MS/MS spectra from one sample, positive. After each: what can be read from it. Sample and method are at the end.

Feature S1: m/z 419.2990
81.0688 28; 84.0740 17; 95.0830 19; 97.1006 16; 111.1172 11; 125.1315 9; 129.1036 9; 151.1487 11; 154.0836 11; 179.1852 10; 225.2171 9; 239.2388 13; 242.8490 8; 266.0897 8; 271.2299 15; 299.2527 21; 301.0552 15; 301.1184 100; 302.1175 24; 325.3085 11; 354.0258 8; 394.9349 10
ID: Neutral losses: C6H12O6 to 239.2388. By mass alone: 151.1487 C11H19+, 129.1036 C6H13N2O+, 125.1315 C9H17+, 111.1172 C8H15+, 97.1006 C7H13+. It comes off at 8.3 min.

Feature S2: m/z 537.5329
202.0481 8; 275.8551 6; 281.2446 5 "C18H33O2+"; 281.2831 22 "C19H37O+"; 282.2157 5; 282.2781 100 "C18H36NO+"; 282.3349 5; 283.1901 6; 283.2812 16; 299.2615 6; 299.3112 26; 310.3183 11; 311.3276 6 "C21H43O+"; 331.2120 6; 360.3147 4; 365.1654 6; 372.0927 4; 501.0134 6; 503.0550 4; 521.4153 5; 537.5290 54 "C34H69N2O2+ (precursor)"
ID: Best ion formula, uncertain: C34H69N2O2+. It comes off at 8.4 min.
Structure candidates for C34H68N2O2 [M+H]+, most likely first: N-[2-(hexadecanoylamino)ethyl]hexadecanamide, CCCCCCCCCCCCCCCC(=O)NCCNC(=O)CCCCCCCCCCCCCCC (44%) | something else (56%)

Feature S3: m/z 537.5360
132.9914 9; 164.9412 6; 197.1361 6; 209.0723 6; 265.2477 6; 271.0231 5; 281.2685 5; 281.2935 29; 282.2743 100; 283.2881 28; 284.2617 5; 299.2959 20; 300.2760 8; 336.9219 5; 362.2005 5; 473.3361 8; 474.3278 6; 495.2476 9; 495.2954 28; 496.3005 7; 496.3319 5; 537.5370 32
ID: Best ion formula, uncertain: C34H69N2O2+. A better scan would help confirm this. Much of the strong signal is not assigned to this ion. It comes off at 8.5 min.

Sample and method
Sample origin: Staphylococcus epidermidis
Instrument: maXis
Setting: healthy human skin isolate
Material: bacterial culture supernatant extract
Medium: Tryptic Soy Broth
Extract: methanol
Dataset: Staphylococcus healthy skin isolates
